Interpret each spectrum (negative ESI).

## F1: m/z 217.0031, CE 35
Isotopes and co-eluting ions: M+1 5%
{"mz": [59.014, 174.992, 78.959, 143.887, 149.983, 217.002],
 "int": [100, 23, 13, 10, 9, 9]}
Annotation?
Reads as inorganic or metal-containing ion. A better scan would help confirm this. RT 6.7 min.

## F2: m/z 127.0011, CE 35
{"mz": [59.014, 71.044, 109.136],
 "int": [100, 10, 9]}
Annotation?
Ion formula probably C3H4NaO4-. Another ion of the same compound would help confirm this. RT 6.7 min.
Assigned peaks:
m/z 59.014 C2H3O2- (loss of CHNaO2)

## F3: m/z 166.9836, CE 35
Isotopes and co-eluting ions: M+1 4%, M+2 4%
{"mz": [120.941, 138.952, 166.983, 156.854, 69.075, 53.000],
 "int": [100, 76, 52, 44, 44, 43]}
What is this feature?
Reads as inorganic or metal-containing ion. RT 6.7 min.

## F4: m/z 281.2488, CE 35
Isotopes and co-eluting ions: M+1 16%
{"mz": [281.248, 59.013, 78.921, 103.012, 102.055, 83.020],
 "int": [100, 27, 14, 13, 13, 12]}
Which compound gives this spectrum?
Ion formula probably C18H33O2-. RT 6.7 min.

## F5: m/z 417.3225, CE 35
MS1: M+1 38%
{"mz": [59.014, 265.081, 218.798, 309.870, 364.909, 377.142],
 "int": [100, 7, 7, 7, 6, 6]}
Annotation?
Ion formula probably C23H45O6-. RT 6.7 min.
Assigned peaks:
m/z 59.014 C2H3O2-

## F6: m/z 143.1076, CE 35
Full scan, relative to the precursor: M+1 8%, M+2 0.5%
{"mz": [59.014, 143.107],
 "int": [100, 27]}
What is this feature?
C8H15O2-; most likely C8H16O2 as [M-H]-. No structure assigned. RT 6.8 min.
Possible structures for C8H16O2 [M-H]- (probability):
0.09 octanoate, CCCCCCCC(=O)O
0.06 Hexyl acetate, CCCCCCOC(C)=O
0.03 3,3-dimethylhexanoic acid, CCCC(C)(C)CC(=O)O
0.03 oct-4-ene-1,2-diol, CCCC=CCC(O)CO
0.03 3,5-dimethylhexanoic acid, CC(C)CC(C)CC(=O)O
0.76 something else
Assigned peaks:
m/z 59.014 C2H3O2- (loss of C6H12)
m/z 143.107 C8H15O2- (precursor)

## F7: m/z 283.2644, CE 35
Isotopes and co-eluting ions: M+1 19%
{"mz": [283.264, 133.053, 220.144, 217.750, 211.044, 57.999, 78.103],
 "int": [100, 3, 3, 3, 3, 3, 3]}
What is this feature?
Ion formula probably C18H35O2-. RT 6.8 min.

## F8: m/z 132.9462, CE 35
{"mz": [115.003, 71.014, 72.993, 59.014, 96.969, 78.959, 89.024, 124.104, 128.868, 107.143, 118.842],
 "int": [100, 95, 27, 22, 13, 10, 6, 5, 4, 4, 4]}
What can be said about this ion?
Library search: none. No formula scored well. The spectrum may be mixed. RT 6.8 min.

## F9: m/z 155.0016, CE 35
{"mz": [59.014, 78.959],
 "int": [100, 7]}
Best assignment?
Ion formula probably C3H7O5S-. The call may need more than this one scan. RT 6.8 min.
Possible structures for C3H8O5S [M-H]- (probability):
0.45 LLQ, O=S(=O)(O)CC(O)CO
0.03 2,2-dihydroxypropane-1-sulfonic acid, CC(O)(O)CS(=O)(=O)O
0.52 something else
Assigned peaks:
m/z 59.014 C2H3O2- (loss of CH4O3S)

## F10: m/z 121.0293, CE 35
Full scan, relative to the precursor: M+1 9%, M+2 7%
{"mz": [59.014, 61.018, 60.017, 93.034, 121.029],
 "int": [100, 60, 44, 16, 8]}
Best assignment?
C7H5O2-; most likely C7H6O2 as [M-H]-. No structure assigned. RT 6.8 min.

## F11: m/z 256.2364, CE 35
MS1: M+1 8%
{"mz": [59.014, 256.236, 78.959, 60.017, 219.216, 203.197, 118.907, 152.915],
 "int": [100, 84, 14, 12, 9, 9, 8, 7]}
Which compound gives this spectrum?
C16H31O2-; most likely C16H32O2 as [M-H]-. No structure assigned. Likely class: Fatty Acyls. The selected precursor is its M+1 isotope peak. RT 6.8 min.

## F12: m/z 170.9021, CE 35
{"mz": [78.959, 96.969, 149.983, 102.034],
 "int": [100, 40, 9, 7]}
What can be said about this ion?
Reads as inorganic or metal-containing ion. The spectrum may be mixed. RT 6.8 min.

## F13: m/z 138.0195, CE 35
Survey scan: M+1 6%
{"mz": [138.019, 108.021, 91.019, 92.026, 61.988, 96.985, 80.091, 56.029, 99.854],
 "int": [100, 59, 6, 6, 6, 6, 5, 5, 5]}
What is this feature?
C6H4NO3-; most likely C6H5NO3 as [M-H]-. No structure assigned. RT 6.8 min.

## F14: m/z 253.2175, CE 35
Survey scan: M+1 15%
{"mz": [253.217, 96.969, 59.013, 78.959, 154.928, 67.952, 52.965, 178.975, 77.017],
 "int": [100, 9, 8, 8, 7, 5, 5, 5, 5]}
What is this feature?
Ion formula probably C16H29O2-. A better scan would help confirm this. RT 6.8 min.

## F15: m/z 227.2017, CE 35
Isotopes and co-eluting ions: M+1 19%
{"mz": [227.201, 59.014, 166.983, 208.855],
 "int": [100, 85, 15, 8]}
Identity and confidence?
C14H27O2-; most likely C14H28O2 as [M-H]-. No structure assigned. RT 6.8 min.
Possible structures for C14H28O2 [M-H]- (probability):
0.25 Dodecyl acetate, CCCCCCCCCCCCOC(C)=O
0.05 dodecan-6-yl acetate, CCCCCCC(CCCCC)OC(C)=O
0.04 10-methylundecyl acetate, CC(=O)OCCCCCCCCCC(C)C
0.66 something else
Assigned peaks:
m/z 59.014 C2H3O2-
m/z 227.201 C14H27O2- (precursor)

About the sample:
Organism: Vibrio cholerae
Instrument: Thermo Fusion Orbitrap
Study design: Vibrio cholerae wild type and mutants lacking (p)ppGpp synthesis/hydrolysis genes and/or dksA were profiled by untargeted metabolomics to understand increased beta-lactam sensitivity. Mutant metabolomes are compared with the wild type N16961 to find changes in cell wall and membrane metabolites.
Strain: N16961 background
Material: bacterial cells
Method: hilic neg
Study: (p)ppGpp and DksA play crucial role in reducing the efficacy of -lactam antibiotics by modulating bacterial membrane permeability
